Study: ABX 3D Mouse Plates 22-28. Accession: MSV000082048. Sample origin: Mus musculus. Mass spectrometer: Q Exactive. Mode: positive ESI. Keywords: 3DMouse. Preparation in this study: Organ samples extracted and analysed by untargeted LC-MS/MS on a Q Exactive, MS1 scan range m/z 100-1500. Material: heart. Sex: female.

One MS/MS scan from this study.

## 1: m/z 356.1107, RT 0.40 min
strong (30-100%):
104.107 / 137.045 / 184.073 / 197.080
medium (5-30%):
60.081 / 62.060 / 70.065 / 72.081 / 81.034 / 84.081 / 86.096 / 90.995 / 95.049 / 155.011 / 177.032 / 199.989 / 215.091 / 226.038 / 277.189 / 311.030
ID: Precursor loses C2H8NO4P to 215.091. Small ions: 137.045 C5H5N4O+, 104.107 C5H14NO+, 95.049 C6H7O+, 86.096 C5H12N+, 84.081 C5H10N+, 81.034 C5H5O+, 72.081 C4H10N+, 70.065 C4H8N+, 62.060 C2H8NO+, 60.081 C3H10N+. No formula scored well. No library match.
